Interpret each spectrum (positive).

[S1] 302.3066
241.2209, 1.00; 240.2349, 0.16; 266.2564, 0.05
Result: Composition C18H40NO2+; not identified further. Some main peaks are unassigned, so the spectrum may be mixed. Retention time: 6.8 min.

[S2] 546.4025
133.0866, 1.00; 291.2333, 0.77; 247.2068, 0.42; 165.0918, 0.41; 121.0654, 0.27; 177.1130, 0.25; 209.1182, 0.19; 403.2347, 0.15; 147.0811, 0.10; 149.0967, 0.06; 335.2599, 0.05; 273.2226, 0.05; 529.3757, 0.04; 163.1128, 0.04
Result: Tentatively CCCCCCCCCc1ccc(OCCOCCOCCOCCOCCOCCOCCO)cc1 or a related isomer (C29H52O8, [M+NH4]+). Retention time: 6.8 min.
Possible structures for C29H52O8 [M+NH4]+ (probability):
CCCCCCCCCc1ccc(OCCOCCOCCOCCOCCOCCOCCO)cc1: 0.21
CCCCCCC(C)(C)c1ccc(OCCOCCOCCOCCOCCOCCOCCO)cc1: 0.17
other: 0.62
Peak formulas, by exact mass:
121.0654 C8H9O+
147.0811 C10H11O+
149.0967 C10H13O+
163.1128 C11H15O+
165.0918 C10H13O2+
209.1182 C12H17O3+
247.2068 C17H27O+
273.2226 C19H29O+
291.2333 C19H31O2+
403.2347 C20H35O8+
529.3757 C29H53O8+

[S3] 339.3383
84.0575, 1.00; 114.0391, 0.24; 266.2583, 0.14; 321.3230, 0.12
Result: Composition C21H43N2O+; not identified further. A better scan would help confirm this. Retention time: 6.8 min.

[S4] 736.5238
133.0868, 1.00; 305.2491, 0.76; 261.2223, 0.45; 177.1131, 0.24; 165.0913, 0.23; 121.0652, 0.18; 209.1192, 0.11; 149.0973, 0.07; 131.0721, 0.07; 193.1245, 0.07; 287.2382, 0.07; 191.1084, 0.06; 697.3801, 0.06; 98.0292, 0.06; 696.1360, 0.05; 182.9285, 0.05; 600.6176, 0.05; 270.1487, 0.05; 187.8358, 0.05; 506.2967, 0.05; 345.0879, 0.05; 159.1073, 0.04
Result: C38H74NO12+; most likely C38H70O12 as [M+NH4]+. No structure assigned. Retention time: 6.9 min.
Possible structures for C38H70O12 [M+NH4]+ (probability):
CCCCCCCCCCc1ccc(OCCOCCOCCOCCOCCOCCOCCOCCOCCOCCOCCO)cc1 (in silico): 0.21
other: 0.79
Peak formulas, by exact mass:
121.0652 C8H9O+
133.0868 C6H13O3+
149.0973 C10H13O+
165.0913 C10H13O2+
177.1131 C8H17O4+
191.1084 C12H15O2+
261.2223 C18H29O+
287.2382 C20H31O+
305.2491 C20H33O2+

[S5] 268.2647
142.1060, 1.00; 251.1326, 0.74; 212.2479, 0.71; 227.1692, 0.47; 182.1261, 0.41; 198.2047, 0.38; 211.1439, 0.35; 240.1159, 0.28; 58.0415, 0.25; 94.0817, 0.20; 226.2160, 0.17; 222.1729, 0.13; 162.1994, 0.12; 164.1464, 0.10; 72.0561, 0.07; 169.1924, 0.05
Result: Ion formula probably C17H34NO+. A better scan would help confirm this. Some main peaks are unassigned, so the spectrum may be mixed. Retention time: 7.0 min.

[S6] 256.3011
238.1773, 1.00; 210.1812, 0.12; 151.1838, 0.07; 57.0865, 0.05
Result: Ion formula probably C17H38N+. Some main peaks are unassigned, so the spectrum may be mixed. Retention time: 6.9 min.

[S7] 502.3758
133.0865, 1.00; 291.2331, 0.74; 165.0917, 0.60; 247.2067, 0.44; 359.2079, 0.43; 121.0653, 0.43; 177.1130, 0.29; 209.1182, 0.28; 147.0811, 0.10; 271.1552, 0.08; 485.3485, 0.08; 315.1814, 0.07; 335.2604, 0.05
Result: Tentatively CCCCCCCCCc1ccc(OCCOCCOCCOCCOCCOCCO)cc1 or a related isomer (C27H48O7, [M+NH4]+). Class: Benzene and substituted derivatives. Retention time: 7.0 min.
Possible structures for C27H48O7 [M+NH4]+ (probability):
CCCCCCCCCc1ccc(OCCOCCOCCOCCOCCOCCO)cc1: 0.37
CCCCCCC(C)(C)c1ccc(OCCOCCOCCOCCOCCOCCO)cc1: 0.29
CCC(C)CCC(CC)c1ccc(OCCOCCOCCOCCOCCOCCO)cc1: 0.04
other: 0.30
Peak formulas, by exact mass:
121.0653 C8H9O+
147.0811 C10H11O+
165.0917 C10H13O2+
209.1182 C12H17O3+
247.2067 C17H27O+
271.1552 C14H23O5+
315.1814 C16H27O6+
359.2079 C18H31O7+
485.3485 C27H49O7+

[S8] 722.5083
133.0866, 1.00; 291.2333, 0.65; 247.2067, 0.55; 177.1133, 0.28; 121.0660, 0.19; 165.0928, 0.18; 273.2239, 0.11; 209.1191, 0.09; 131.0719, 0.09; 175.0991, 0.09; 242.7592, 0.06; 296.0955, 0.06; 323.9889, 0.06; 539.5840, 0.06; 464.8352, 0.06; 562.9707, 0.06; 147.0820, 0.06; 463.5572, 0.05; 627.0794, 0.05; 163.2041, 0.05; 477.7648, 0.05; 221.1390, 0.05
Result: Tentatively CCCCCCCCCc1ccc(OCCOCCOCCOCCOCCOCCOCCOCCOCCOCCOCCO)cc1 or a related isomer (C37H68O12, [M+NH4]+). Retention time: 7.0 min.
Possible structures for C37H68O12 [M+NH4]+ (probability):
CCCCCCCCCc1ccc(OCCOCCOCCOCCOCCOCCOCCOCCOCCOCCOCCO)cc1: 0.39
CCCCCCC(C)(C)c1ccc(OCCOCCOCCOCCOCCOCCOCCOCCOCCOCCOCCO)cc1: 0.05
CCC(C)CCC(CC)c1ccc(OCCOCCOCCOCCOCCOCCOCCOCCOCCOCCOCCO)cc1: 0.05
CCCCCC(C)(CC)c1ccc(OCCOCCOCCOCCOCCOCCOCCOCCOCCOCCOCCO)cc1: 0.04
other: 0.47
Peak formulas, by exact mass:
121.0660 C8H9O+
133.0866 C6H13O3+
147.0820 C10H11O+
177.1133 C8H17O4+
209.1191 C12H17O3+
221.1390 C10H21O5+
247.2067 C17H27O+
291.2333 C19H31O2+

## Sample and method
Species: Homo sapiens
MS platform: LTQ Orbitrap Velos
Preparation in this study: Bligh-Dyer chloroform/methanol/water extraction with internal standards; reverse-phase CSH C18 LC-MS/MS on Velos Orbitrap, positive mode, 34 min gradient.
Material: cells
Treatment: viral protein orf6 plasmid
Strain: HEK293T
Time: 48 h
Project: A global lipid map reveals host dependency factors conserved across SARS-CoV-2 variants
